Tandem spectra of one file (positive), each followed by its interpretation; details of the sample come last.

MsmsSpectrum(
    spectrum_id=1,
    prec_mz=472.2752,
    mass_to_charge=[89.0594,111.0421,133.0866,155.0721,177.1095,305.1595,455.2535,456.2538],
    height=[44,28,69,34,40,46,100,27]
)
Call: Ion formula C20H42NO11+; adduct and structure open. This scan alone may not settle the call. RT 208 s.

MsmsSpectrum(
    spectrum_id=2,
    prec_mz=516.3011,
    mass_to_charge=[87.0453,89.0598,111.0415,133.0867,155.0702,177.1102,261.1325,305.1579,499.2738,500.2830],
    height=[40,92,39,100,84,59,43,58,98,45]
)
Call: Likely formula C22H42O12 ([M+NH4]+, ion C22H46NO12+). This scan alone may not settle the call. RT 214 s.
Fragment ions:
m/z 89.0598 C4H9O2+
m/z 155.0702 C8H11O3+
m/z 261.1325 C12H21O6+
m/z 499.2738 C22H43O12+ (NH3 lost)
Chance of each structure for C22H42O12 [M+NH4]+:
OCCOCCOCCOCCOC1COC2C(OCCOCCOCCOCCO)COC12, p=28%
O=C(CCCCC(=O)OCCOCCOCCOCCO)OCCOCCOCCOCCO, p=13%
something else, p=59%

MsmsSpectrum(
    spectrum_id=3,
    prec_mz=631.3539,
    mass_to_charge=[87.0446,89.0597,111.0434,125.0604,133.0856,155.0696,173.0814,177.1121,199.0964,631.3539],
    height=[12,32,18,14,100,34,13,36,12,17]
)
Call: Likely formula C28H54O15 ([M+H]+, ion C28H55O15+). RT 232 s.
Fragment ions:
m/z 87.0446 C4H7O2+
m/z 89.0597 C4H9O2+
m/z 111.0434 C6H7O2+
m/z 125.0604 C7H9O2+
m/z 155.0696 C8H11O3+
m/z 173.0814 C8H13O4+
m/z 177.1121 C8H17O4+
m/z 199.0964 C10H15O4+
m/z 631.3539 C28H55O15+ (precursor)
Chance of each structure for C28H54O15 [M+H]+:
OCCOCCOCCOCCOCCOCCOC1COC2C(OCCOCCOCCOCCOCCO)COC12 (in silico), p=5%
O=C(O)CCCCC(=O)OCCOCCOCCOCCOCCOCCOCCOCCOCCOCCOCCO, p=4%
O=C(CCCCC(=O)OCCOCCOCCOCCOCCOCCO)OCCOCCOCCOCCOCCO (in silico), p=3%
something else, p=88%

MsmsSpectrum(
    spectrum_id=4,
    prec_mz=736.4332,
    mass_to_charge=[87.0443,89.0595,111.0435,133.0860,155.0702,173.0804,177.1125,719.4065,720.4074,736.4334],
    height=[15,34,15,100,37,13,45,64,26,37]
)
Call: Tentative composition C32H66NO17+. RT 241 s.
Fragment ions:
m/z 87.0443 C4H7O2+
m/z 89.0595 C4H9O2+
m/z 111.0435 C6H7O2+
m/z 155.0702 C8H11O3+
m/z 173.0804 C8H13O4+
m/z 177.1125 C8H17O4+
m/z 719.4065 C32H63O17+ (NH3 lost)
m/z 736.4334 C32H66NO17+ (precursor)

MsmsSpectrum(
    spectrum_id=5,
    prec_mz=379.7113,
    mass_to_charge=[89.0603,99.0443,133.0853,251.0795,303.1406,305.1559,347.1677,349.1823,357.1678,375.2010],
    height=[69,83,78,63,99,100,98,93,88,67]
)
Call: By mass alone: 99.0443 C5H7O2+. Formula: undetermined. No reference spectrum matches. RT 241 s.

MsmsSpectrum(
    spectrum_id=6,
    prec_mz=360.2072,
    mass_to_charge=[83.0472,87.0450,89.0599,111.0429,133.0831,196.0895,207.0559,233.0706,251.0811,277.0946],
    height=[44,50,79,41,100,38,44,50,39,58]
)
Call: By mass alone: 89.0599 C4H9O2+. Commonly read as 89.0599 (polyethylene glycol unit), though other structures fit. Formula: undetermined. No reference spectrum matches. RT 242 s.

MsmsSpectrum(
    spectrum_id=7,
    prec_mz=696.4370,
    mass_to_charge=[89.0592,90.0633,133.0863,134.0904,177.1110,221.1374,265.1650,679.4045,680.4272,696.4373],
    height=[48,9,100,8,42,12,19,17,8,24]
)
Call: Likely HO-PEG15-OH, OCCOCCOCCOCCOCCOCCOCCOCCOCCOCCOCCOCCOCCOCCOCCO (C30H62O16, [M+NH4]+). Class: Organooxygen compounds. RT 244 s.
Fragment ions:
m/z 89.0592 C4H9O2+ (*CCOCCO)
m/z 177.1110 C8H17O4+ (*CCOCCOCCOCCO)
m/z 221.1374 C10H21O5+ (*CCOCCOCCOCCOCCO)
m/z 265.1650 C12H25O6+ (*CCOCCOCCOCCOCCOCCO)
m/z 696.4373 C30H66NO16+ (precursor)
Chance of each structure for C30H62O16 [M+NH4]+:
HO-PEG15-OH, OCCOCCOCCOCCOCCOCCOCCOCCOCCOCCOCCOCCOCCOCCOCCO, p=74%
something else, p=26%

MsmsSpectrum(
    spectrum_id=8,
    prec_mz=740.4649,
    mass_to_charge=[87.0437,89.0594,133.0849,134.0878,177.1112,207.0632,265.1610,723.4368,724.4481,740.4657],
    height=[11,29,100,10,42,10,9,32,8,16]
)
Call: Tentatively HO-PEG16-OH, OCCOCCOCCOCCOCCOCCOCCOCCOCCOCCOCCOCCOCCOCCOCCOCCO (C32H66O17, [M+NH4]+). Class: Organooxygen compounds. RT 248 s.
Fragment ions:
m/z 87.0437 C4H7O2+
m/z 89.0594 C4H9O2+
m/z 177.1112 C8H17O4+
m/z 723.4368 C32H67O17+ (NH3 lost)
m/z 740.4657 C32H70NO17+ (precursor)
Chance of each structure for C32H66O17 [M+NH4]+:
HO-PEG16-OH, OCCOCCOCCOCCOCCOCCOCCOCCOCCOCCOCCOCCOCCOCCOCCOCCO, p=68%
something else, p=32%

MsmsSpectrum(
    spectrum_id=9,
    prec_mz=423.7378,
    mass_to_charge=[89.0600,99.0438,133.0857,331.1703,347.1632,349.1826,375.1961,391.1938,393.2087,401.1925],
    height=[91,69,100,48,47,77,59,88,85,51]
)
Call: By mass alone: 99.0438 C5H7O2+, 89.0600 C4H9O2+. Commonly read as 89.0600 (polyethylene glycol unit), though other structures fit. Formula: undetermined. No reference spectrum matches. RT 248 s.

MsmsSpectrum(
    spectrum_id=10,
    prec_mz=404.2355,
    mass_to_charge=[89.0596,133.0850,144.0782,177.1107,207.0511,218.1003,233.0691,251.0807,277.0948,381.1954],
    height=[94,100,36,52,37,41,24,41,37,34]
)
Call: By mass alone: 89.0596 C4H9O2+. Commonly read as 89.0596 (polyethylene glycol unit), though other structures fit. Formula: undetermined. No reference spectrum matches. RT 250 s.

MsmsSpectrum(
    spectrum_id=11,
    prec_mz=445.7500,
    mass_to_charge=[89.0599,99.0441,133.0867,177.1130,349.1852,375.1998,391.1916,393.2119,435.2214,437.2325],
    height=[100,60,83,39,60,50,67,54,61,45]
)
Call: By mass alone: 99.0441 C5H7O2+, 89.0599 C4H9O2+. Commonly read as 89.0599 (polyethylene glycol unit), though other structures fit. Formula: undetermined. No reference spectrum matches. RT 252 s.

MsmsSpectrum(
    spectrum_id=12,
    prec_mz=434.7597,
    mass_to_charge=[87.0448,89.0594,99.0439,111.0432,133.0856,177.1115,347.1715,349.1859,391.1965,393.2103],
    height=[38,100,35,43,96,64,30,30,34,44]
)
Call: By mass alone: 99.0439 C5H7O2+, 89.0594 C4H9O2+. Commonly read as 89.0594 (polyethylene glycol unit), though other structures fit. Formula: undetermined. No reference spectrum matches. RT 252 s.

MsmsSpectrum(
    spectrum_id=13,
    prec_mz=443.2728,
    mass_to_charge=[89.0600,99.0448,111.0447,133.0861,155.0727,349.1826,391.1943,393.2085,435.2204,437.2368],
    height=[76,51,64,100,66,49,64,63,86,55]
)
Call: By mass alone: 89.0600 C4H9O2+. Commonly read as 89.0600 (polyethylene glycol unit), though other structures fit. Formula: undetermined. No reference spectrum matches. RT 252 s.

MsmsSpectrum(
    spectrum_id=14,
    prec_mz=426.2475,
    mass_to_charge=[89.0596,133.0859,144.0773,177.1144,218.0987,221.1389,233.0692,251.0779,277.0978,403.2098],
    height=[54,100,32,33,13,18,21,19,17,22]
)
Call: By mass alone: 89.0596 C4H9O2+. Commonly read as 89.0596 (polyethylene glycol unit), though other structures fit. Formula: undetermined. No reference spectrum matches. RT 253 s.

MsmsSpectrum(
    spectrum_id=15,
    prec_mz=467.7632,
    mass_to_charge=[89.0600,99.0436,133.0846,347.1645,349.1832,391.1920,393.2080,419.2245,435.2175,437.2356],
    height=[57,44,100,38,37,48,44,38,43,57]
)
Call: By mass alone: 99.0436 C5H7O2+, 89.0600 C4H9O2+. Commonly read as 89.0600 (polyethylene glycol unit), though other structures fit. Formula: undetermined. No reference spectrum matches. RT 255 s.

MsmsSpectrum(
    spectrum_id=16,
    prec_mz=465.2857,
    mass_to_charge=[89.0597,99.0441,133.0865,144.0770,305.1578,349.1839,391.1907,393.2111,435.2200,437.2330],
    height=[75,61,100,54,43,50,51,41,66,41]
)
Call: By mass alone: 99.0441 C5H7O2+, 89.0597 C4H9O2+. Commonly read as 89.0597 (polyethylene glycol unit), though other structures fit. Formula: undetermined. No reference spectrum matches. RT 256 s.

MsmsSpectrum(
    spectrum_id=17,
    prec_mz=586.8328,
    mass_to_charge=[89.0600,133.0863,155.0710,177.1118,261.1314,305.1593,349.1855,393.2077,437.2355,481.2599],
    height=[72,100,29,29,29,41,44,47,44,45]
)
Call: By mass alone: 89.0600 C4H9O2+. Commonly read as 89.0600 (polyethylene glycol unit), though other structures fit. Formula: undetermined. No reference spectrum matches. RT 257 s.

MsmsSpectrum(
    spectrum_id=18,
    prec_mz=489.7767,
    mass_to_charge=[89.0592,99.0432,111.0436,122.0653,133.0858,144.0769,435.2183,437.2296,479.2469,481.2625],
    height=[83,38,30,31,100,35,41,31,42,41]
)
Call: By mass alone: 144.0769 C5H10N3O2+, 111.0436 C6H7O2+, 89.0592 C4H9O2+. Commonly read as 89.0592 (polyethylene glycol unit), though other structures fit. Formula: undetermined. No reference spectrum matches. RT 258 s.

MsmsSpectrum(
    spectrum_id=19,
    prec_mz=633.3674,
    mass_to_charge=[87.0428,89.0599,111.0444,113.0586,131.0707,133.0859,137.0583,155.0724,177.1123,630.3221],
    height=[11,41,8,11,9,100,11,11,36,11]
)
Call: By mass alone: 111.0444 C6H7O2+, 89.0599 C4H9O2+. Commonly read as 89.0599 (polyethylene glycol unit), though other structures fit. Formula: undetermined. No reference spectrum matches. RT 264 s.

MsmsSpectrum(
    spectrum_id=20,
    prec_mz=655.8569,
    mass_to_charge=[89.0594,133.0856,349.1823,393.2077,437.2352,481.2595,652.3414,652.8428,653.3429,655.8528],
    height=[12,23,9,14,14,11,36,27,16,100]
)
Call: By mass alone: 89.0594 C4H9O2+. Commonly read as 89.0594 (polyethylene glycol unit), though other structures fit. Formula: undetermined. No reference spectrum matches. RT 264 s.

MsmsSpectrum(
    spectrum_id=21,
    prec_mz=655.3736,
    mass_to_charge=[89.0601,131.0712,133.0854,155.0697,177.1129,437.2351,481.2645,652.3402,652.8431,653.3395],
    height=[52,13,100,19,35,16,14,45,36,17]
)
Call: By mass alone: 155.0697 C8H11O3+, 89.0601 C4H9O2+. Commonly read as 89.0601 (polyethylene glycol unit), though other structures fit. Formula: undetermined. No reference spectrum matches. RT 265 s.

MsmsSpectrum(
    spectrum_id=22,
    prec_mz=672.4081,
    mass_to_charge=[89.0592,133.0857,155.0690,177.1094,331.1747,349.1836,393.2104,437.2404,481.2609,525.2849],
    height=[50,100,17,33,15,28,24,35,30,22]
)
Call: By mass alone: 89.0592 C4H9O2+. Commonly read as 89.0592 (polyethylene glycol unit), though other structures fit. Formula: undetermined. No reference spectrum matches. RT 267 s.

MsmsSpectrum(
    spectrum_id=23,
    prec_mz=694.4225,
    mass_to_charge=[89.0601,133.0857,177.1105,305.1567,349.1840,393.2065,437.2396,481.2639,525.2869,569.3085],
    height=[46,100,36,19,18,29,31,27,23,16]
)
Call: By mass alone: 89.0601 C4H9O2+. Commonly read as 89.0601 (polyethylene glycol unit), though other structures fit. Formula: undetermined. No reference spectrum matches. RT 268 s.

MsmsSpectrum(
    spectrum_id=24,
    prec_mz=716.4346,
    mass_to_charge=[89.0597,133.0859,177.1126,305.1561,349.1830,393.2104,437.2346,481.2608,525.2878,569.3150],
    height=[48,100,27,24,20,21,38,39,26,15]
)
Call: Tentative composition C36H58N7O8+. This spectrum alone may not be enough to confirm it. RT 270 s.
Fragment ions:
m/z 305.1561 C10H21N6O5+
m/z 349.1830 C12H25N6O6+
m/z 437.2346 C16H33N6O8+
m/z 569.3150 C25H43N7O8+•

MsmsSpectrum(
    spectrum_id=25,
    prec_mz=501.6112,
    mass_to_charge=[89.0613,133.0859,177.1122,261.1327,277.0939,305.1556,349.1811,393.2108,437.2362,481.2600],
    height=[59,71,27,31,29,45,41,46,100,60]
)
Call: Formula: undetermined. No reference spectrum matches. RT 272 s.

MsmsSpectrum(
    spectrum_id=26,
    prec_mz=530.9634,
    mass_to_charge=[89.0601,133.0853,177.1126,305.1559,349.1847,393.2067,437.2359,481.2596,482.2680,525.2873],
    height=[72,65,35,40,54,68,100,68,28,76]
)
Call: By mass alone: 89.0601 C4H9O2+. Commonly read as 89.0601 (polyethylene glycol unit), though other structures fit. Formula: undetermined. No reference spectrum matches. RT 275 s.

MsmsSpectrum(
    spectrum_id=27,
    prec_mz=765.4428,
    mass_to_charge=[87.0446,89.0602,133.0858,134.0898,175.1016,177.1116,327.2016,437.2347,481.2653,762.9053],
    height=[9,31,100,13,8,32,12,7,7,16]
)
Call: By mass alone: 89.0602 C4H9O2+. Commonly read as 89.0602 (polyethylene glycol unit), though other structures fit. Formula: undetermined. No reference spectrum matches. RT 275 s.

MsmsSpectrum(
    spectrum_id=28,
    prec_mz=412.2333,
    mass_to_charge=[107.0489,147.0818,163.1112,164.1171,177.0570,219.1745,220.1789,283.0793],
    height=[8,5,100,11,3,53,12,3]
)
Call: Tentative composition C21H34NO7+. RT 341 s.
Fragment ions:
m/z 107.0489 C7H7O+
m/z 163.1112 C11H15O+
m/z 219.1745 C15H23O+

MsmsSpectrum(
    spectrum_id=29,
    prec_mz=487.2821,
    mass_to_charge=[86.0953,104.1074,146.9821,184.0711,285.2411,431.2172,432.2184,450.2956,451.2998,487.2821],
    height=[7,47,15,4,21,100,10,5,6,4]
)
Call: Neutral losses: C4H8 to 431.2172. By mass alone: 104.1074 C5H14NO+. Commonly read as 104.1074 (choline), though other structures fit. Formula: undetermined. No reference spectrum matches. RT 386 s.

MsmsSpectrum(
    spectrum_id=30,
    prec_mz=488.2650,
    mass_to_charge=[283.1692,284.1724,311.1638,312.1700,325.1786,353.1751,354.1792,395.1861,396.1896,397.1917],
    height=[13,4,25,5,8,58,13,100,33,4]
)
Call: Tentative composition C27H38NO7+. RT 462 s.
Fragment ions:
m/z 283.1692 C19H23O2+
m/z 311.1638 C20H23O3+
m/z 325.1786 C21H25O3+
m/z 353.1751 C22H25O4+
m/z 395.1861 C24H27O5+ (C3H11NO2 lost)

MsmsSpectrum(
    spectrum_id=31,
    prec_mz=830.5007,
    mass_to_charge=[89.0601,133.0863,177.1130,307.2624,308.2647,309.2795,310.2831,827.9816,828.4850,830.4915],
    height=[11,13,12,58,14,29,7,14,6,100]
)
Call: By mass alone: 89.0601 C4H9O2+. Commonly read as 89.0601 (polyethylene glycol unit), though other structures fit. Formula: undetermined. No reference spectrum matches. RT 473 s.

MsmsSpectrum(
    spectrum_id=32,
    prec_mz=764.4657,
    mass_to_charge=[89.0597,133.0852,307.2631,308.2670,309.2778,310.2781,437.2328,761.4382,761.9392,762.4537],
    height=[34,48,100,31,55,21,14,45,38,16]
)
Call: By mass alone: 89.0597 C4H9O2+. Commonly read as 89.0597 (polyethylene glycol unit), though other structures fit. Formula: undetermined. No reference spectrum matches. RT 473 s.

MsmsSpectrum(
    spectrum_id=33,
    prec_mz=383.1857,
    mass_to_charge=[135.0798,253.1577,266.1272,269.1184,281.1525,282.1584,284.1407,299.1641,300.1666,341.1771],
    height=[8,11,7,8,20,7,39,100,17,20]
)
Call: Likely formula C23H26O5 ([M+H]+, ion C23H27O5+). RT 476 s.
Fragment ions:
m/z 135.0798 C9H11O+
m/z 253.1577 C18H21O+
m/z 281.1525 C19H21O2+
m/z 284.1407 C18H20O3+•
m/z 299.1641 C19H23O3+ (C4H4O2 lost)

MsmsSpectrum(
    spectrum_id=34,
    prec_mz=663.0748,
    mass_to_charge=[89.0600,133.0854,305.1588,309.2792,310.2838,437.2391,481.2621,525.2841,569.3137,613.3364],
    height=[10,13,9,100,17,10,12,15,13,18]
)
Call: By mass alone: 89.0600 C4H9O2+. Formula: undetermined. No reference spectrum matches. RT 481 s.

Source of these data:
Source given for the study: food metagenome
Instrument: maXis
Study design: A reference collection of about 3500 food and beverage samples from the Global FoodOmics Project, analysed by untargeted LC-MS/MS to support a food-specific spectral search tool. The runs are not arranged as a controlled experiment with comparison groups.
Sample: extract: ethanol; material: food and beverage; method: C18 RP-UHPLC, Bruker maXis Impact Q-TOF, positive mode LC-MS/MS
Study: Global Foodomics dataset 3500
Keywords: food
Accession: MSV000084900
